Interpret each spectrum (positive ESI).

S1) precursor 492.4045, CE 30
tall (40-100%)	102.1275 [C6H16N+]
medium (10-40%)	88.1121 [C5H14N+]
short (0-10%)	59.0604,74.0962 [C4H12N+],182.0817 [C9H12NO3+],187.9895,250.7716
ID: Best ion formula, uncertain: C30H54NO4+. (p = 0.65). Observed at 1142 s.

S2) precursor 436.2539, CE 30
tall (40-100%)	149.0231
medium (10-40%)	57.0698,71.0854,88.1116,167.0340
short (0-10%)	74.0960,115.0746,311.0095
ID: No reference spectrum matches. Formula: undetermined. By mass alone: 88.1116 C5H14N+, 74.0960 C4H12N+, 71.0854 C5H11+, 57.0698 C4H9+. The spectrum may be mixed. Observed at 1143 s.

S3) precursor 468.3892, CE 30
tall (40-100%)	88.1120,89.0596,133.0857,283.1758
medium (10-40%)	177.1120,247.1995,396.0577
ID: Best ion formula, uncertain: C24H54NO7+. (p = 0.77). Observed at 1143 s.

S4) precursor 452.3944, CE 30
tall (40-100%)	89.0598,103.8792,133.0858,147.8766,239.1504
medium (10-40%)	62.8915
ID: Likely formula C24H50O6 ([M+NH4]+, ion C24H54NO6+). The spectrum may be mixed. Observed at 1143 s.

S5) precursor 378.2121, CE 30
tall (40-100%)	57.0333 [C3H5O+],88.1118 [C5H14N+],115.0753 [C6H11O2+]
ID: Best ion formula, uncertain: C17H32NO8+. (p = 0.85). Observed at 1144 s.

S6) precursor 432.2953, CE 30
tall (40-100%)	88.1117 [C5H14N+]
medium (10-40%)	56.0327,59.0602,88.9979,102.1277 [C6H16N+],140.0733,159.0658 [C7H11O4+],346.0290,365.3781
ID: Best ion formula, uncertain: C22H42NO7+. A better scan would help confirm this. (p = 0.88) The spectrum may be mixed. Observed at 1144 s.

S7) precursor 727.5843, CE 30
tall (40-100%)	727.5832 [C44H80NaO6+ (precursor)]
medium (10-40%)	88.1120,423.3468 [C26H47O4+]
short (0-10%)	263.0969,271.1989,445.3302 [C28H45O4+],603.5377
ID: Best ion formula, uncertain: C44H80NaO6+. Observed at 1144 s.

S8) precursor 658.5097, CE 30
tall (40-100%)	89.0598 [C4H9O2+],133.0857 [C6H13O3+]
medium (10-40%)	80.0531,93.0936,177.1122 [C8H17O4+],261.7144
ID: Likely formula C33H68O11 ([M+NH4]+, ion C33H72NO11+). Class: Organooxygen compounds. (p = 0.76). Observed at 1144 s.
Structure candidates for C33H68O11 [M+NH4]+, most likely first: 0.23 C13-Alcohol-10-ethoxylate, CCCCCCCCCCCCCOCCOCCOCCOCCOCCOCCOCCOCCOCCOCCO; 0.20 CCCCCCCCCCCC(C)OCCOCCOCCOCCOCCOCCOCCOCCOCCOCCO; 0.05 CC(C)CCCCCCCCCCOCCOCCOCCOCCOCCOCCOCCOCCOCCOCCO; 0.52 other

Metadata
Source: Caenorhabditis elegans
MS platform: Thermo Orbitrap ID-X Tribrid
Study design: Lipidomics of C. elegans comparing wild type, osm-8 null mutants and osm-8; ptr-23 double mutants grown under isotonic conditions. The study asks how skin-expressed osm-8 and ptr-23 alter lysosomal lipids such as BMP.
Sample: material: whole worms (day 1 adults); medium: NGM plates with OP50, 51 mM NaCl; method: positive mode lipidomics, C18; time: day 1 adult; genotype: osm-8(dr170) ptr-23(dr180) double mutant
Title: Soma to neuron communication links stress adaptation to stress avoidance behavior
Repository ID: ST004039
